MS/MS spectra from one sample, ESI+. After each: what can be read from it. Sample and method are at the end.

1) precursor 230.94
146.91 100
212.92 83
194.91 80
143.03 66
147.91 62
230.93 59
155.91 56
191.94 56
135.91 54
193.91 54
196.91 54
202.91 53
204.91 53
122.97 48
Likely inorganic or metal-containing ion. Elutes at 3.7 min.

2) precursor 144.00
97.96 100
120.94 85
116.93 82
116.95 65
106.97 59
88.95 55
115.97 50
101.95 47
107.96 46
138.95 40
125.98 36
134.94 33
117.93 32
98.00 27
Likely inorganic or metal-containing ion. Elutes at 3.8 min.

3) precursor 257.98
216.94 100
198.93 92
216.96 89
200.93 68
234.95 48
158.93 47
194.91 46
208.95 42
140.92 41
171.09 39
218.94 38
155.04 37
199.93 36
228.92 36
Likely inorganic or metal-containing ion. Elutes at 3.9 min.

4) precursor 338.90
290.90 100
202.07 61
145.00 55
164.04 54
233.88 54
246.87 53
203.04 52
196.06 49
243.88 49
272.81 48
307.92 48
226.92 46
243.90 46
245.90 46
Likely inorganic or metal-containing ion. Elutes at 4.0 min.

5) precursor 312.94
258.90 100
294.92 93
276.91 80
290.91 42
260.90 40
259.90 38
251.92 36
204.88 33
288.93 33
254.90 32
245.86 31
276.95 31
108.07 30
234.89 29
Likely inorganic or metal-containing ion. Elutes at 4.1 min.

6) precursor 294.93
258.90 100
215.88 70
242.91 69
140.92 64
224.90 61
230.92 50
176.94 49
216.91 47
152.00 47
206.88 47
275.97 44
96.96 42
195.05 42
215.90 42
Likely inorganic or metal-containing ion. Elutes at 4.1 min.

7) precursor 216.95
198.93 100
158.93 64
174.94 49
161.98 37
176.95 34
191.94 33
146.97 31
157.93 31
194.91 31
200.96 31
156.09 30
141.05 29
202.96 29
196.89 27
Likely inorganic or metal-containing ion. Elutes at 4.3 min.

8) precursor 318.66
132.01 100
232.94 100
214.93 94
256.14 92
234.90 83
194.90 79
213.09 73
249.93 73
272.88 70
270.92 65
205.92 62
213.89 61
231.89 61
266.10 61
Likely inorganic or metal-containing ion. Elutes at 4.3 min.

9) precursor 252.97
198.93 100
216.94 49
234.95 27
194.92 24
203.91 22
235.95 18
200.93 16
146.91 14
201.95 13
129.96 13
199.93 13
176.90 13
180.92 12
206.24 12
Likely inorganic or metal-containing ion. Elutes at 4.4 min.

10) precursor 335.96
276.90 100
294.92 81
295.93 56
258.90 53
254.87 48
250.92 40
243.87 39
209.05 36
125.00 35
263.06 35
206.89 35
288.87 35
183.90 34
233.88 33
Likely inorganic or metal-containing ion. Elutes at 4.6 min.

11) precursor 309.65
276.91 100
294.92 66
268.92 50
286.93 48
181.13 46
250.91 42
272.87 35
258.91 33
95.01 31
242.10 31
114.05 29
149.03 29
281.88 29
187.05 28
Likely inorganic or metal-containing ion. Elutes at 4.8 min.

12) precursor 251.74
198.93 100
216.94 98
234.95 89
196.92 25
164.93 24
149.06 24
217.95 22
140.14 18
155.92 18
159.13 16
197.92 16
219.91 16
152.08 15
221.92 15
Likely inorganic or metal-containing ion. Elutes at 4.9 min.

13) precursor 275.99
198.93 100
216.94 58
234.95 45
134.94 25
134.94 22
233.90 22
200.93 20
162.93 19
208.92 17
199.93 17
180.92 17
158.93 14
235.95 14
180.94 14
Likely inorganic or metal-containing ion. Elutes at 5.0 min.

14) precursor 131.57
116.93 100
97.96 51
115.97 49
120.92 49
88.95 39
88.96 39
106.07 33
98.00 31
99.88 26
Likely inorganic or metal-containing ion. Elutes at 5.3 min.

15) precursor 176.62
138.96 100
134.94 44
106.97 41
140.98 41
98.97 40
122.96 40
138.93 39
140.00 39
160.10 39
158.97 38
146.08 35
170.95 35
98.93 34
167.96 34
Likely inorganic or metal-containing ion. Elutes at 7.7 min.

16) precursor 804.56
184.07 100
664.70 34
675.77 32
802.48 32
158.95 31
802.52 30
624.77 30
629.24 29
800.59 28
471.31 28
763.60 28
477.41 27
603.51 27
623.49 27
Tentative composition C46H79NO8P+. A better scan would help confirm this. Elutes at 8.7 min.

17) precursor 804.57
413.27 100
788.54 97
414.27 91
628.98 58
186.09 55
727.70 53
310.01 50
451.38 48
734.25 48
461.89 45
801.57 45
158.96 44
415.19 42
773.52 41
Tentative composition C43H83NO10P+. This spectrum alone may not be enough to confirm it. Elutes at 9.1 min.

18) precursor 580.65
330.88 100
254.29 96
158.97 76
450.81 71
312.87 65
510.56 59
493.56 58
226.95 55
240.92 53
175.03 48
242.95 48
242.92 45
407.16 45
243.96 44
Likely inorganic or metal-containing ion. Elutes at 10.9 min.

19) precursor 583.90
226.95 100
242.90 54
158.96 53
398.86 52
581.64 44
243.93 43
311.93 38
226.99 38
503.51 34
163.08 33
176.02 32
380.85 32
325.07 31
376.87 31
Likely inorganic or metal-containing ion. Elutes at 11.3 min.

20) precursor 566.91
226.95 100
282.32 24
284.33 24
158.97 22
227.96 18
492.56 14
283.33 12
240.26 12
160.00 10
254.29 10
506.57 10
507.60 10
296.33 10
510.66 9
Likely inorganic or metal-containing ion. Elutes at 11.4 min.

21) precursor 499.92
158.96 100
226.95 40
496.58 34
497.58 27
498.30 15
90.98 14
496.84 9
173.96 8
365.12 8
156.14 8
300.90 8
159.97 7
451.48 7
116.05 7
Likely inorganic or metal-containing ion. Elutes at 11.6 min.

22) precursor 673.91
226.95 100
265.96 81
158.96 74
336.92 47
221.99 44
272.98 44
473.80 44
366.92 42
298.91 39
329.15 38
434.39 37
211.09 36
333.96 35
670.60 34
Likely inorganic or metal-containing ion. Elutes at 11.8 min.

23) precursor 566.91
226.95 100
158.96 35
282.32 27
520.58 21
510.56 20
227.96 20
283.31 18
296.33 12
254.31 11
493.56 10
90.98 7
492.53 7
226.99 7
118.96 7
Likely inorganic or metal-containing ion. Elutes at 12.7 min.

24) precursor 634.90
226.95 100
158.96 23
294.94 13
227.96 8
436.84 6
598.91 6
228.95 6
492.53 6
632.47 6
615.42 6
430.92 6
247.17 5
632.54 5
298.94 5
Likely inorganic or metal-containing ion. Elutes at 12.7 min.

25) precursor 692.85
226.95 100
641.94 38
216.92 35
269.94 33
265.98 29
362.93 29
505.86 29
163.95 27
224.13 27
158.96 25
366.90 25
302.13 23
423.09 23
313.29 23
Likely inorganic or metal-containing ion. Elutes at 12.8 min.

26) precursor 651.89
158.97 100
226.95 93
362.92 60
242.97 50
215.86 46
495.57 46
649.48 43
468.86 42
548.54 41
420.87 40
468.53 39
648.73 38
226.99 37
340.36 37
Likely inorganic or metal-containing ion. Elutes at 12.9 min.

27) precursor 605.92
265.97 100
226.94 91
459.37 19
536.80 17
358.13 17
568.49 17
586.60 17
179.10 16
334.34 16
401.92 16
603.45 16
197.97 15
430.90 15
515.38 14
Likely inorganic or metal-containing ion. Elutes at 13.0 min.

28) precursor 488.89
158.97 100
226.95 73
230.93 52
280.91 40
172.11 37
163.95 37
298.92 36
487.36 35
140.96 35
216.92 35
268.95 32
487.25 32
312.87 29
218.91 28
Likely inorganic or metal-containing ion. Elutes at 13.1 min.

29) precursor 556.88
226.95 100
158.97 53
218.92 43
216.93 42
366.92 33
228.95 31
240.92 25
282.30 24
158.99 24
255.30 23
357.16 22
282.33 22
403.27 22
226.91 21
Likely inorganic or metal-containing ion. Elutes at 13.1 min.

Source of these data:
Listed for the study as a whole: Acropora yongei, Pocillopora damicornis, Bryopsis, Halimeda
Acquired on: maXis
Method: maXis instrument
Study: coral-algae laboratory interaction experiments
